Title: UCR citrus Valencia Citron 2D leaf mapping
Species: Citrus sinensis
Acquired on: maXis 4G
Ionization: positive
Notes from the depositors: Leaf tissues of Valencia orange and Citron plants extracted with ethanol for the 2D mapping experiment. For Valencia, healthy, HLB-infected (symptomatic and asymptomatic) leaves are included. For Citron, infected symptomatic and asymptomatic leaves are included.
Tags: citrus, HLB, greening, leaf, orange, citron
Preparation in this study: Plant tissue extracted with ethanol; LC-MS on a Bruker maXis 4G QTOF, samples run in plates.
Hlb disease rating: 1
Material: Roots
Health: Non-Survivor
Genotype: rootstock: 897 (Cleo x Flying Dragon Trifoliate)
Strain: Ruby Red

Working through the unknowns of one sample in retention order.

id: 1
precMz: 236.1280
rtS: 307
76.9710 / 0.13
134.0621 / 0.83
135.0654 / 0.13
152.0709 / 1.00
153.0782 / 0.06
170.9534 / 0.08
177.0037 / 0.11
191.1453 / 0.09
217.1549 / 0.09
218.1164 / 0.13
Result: Ion formula probably C13H18NO3+. This scan alone may not settle the call.

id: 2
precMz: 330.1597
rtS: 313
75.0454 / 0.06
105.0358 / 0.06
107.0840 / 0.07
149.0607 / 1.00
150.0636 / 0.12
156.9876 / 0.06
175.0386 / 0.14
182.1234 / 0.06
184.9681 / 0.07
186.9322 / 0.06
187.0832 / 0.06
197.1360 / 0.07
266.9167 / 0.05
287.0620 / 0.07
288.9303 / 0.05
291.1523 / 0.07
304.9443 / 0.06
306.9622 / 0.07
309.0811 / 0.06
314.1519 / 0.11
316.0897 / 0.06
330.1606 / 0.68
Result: The ion is C19H21N3NaO+. This ion alone may not settle the call. Much of the strong signal is not assigned to this ion.

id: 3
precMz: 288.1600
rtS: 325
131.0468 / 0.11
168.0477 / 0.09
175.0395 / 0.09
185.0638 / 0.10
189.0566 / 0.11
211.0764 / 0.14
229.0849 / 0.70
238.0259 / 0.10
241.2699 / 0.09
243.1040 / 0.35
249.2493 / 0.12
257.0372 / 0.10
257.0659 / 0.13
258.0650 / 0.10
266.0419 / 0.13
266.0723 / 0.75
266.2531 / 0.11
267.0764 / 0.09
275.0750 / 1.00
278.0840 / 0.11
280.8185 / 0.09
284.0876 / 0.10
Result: Ion formula probably C17H22NO3+. Much of the strong signal is not assigned to this ion.

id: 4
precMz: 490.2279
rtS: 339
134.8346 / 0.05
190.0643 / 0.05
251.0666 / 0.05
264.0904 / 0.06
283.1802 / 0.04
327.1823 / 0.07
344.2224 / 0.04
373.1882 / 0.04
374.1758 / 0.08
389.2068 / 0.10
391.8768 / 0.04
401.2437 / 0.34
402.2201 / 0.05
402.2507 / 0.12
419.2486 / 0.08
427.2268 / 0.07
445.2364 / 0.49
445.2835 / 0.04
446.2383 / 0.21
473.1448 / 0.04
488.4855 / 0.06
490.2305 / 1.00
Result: Ion C28H34NaO6+, likely [M+Na]+ of C28H34O6; structure open. The selected precursor is its M+1 isotope peak. (p = 0.70)

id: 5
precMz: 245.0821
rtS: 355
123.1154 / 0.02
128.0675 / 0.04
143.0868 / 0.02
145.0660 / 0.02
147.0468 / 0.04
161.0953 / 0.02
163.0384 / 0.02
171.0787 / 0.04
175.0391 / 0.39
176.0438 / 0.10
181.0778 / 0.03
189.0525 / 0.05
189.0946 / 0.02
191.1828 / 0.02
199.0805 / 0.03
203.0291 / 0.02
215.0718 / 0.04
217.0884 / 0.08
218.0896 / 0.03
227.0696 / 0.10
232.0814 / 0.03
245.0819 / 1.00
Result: Ion formula probably C14H13O4+. This scan alone may not settle the call. (p = 0.89)

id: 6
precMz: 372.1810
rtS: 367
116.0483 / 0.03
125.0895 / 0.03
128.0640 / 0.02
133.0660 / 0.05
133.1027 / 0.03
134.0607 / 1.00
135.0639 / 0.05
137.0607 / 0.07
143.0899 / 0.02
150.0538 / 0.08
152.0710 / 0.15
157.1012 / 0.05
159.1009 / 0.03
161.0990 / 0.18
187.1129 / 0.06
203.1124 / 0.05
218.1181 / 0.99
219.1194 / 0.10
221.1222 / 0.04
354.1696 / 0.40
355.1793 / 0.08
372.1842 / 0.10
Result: Peaks explained: 354.1696 C21H24NO4+, 218.1181 C13H16NO2+, 134.0607 C8H8NO+. Ion formula probably C21H26NO5+. (p = 0.51)

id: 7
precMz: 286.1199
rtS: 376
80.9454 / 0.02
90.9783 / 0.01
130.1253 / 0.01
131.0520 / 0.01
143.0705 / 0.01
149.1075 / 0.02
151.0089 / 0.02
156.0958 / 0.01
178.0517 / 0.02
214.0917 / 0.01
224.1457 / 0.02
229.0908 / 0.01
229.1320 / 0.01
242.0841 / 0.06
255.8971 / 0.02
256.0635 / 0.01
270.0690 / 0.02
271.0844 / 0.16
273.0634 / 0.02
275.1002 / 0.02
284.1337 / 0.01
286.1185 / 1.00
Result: The ion is C18H17NNaO+. This ion alone may not settle the call.

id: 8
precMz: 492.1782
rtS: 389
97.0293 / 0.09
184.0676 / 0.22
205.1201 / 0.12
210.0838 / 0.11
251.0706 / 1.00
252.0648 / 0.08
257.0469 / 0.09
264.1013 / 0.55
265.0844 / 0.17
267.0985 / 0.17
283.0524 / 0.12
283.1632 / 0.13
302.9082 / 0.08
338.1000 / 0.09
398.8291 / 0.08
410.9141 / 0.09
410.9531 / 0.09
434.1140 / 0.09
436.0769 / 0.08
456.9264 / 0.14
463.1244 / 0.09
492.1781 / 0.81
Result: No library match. Formula candidates: C23H30N3O7S+ (score 0.14, explains 76%). Fragments with one fitting formula: 97.0293 C5H5O2+.

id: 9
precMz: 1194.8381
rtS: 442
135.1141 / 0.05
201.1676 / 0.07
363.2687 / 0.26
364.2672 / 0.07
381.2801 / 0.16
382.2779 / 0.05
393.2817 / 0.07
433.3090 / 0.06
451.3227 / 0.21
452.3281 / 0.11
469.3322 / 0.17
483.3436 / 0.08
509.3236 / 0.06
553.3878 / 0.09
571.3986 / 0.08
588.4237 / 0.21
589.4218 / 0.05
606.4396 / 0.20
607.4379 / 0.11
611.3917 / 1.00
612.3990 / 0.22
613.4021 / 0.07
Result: Ion formula probably C70H116NO14+. This ion alone may not settle the call. Much of the strong signal is not assigned to this ion.

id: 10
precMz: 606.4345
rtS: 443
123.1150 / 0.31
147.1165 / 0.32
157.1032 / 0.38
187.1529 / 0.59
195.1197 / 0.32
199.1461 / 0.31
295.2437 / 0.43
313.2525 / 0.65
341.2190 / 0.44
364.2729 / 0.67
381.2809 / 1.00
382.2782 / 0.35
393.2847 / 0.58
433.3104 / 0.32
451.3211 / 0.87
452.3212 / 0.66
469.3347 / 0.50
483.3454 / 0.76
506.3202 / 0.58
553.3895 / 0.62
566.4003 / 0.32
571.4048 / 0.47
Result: Fragments: 553.3895 C35H53O5+, 393.2847 C20H41O7+, 382.2782 C18H40NO7+, 381.2809 C19H41O7+, 313.2525 C22H33O+, 295.2437 C22H31+. Ion formula probably C35H60NO7+. Much of the strong signal is not assigned to this ion.

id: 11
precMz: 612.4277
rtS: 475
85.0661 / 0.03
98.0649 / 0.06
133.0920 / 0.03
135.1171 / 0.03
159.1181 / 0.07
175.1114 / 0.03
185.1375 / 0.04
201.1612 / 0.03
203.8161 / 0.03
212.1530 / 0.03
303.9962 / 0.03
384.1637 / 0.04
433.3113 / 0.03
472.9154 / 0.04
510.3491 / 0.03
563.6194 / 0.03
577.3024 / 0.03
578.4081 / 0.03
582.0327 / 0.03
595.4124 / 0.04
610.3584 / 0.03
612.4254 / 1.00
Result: Ion formula probably C37H58NO6+. This scan alone may not settle the call.

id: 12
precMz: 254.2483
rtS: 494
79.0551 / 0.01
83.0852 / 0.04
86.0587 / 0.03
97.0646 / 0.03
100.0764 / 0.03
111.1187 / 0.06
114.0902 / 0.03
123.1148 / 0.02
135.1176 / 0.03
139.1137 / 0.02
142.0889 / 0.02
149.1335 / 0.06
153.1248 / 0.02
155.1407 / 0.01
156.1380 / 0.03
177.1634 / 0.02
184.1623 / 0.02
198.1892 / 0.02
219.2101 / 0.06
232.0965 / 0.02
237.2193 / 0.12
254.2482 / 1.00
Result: Fragments: 237.2193 C16H29O+, 219.2101 C16H27+, 97.0646 C6H9O+, 83.0852 C6H11+. A weak lead: FA 16:1 amide, C16H31NO, [M+H]+. (p = 0.58)

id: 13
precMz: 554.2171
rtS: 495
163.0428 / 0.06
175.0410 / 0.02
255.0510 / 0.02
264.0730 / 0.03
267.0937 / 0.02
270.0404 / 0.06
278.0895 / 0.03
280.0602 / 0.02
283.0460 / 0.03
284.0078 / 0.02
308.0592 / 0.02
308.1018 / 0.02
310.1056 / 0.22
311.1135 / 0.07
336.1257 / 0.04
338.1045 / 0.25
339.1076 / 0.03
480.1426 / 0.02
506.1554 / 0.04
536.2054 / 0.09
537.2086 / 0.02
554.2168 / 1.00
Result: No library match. Formula candidates: C25H36N3O9S+ (score 0.21, explains 100%). Precursor loses H2O to 536.2054.

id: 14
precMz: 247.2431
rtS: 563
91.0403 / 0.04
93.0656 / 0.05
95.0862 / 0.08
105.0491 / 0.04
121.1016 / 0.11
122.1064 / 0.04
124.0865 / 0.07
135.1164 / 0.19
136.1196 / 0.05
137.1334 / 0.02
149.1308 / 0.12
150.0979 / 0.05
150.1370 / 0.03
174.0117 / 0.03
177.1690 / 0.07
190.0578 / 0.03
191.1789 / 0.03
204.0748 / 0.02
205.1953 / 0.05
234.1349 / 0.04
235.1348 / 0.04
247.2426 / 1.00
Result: Fragments: 149.1308 C11H17+, 135.1164 C10H15+, 121.1016 C9H13+. Ion formula probably C18H31+.

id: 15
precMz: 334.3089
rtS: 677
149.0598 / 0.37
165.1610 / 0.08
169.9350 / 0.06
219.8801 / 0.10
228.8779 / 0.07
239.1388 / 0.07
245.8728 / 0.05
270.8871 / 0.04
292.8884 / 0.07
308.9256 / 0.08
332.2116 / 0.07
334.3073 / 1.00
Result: Ion formula probably C20H41NNaO+. This ion alone may not settle the call.

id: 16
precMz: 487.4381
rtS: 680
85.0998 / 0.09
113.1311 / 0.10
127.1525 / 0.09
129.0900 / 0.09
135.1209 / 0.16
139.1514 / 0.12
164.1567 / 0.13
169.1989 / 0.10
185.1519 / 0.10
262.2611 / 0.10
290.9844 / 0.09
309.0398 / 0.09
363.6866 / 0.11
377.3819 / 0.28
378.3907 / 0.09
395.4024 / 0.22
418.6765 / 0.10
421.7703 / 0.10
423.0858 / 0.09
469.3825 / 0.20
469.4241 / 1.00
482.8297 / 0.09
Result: Ion formula probably C29H59O5+. This scan alone may not settle the call. Much of the strong signal is not assigned to this ion.

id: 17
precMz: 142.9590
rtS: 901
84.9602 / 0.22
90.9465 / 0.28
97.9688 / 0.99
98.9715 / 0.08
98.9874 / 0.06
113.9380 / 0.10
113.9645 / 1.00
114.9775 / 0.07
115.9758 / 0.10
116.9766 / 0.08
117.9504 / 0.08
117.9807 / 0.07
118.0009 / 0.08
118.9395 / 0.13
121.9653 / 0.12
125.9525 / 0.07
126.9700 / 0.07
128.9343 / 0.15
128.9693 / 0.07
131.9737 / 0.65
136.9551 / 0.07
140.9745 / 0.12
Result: Reads as inorganic or metal-containing ion. (p = 0.80)
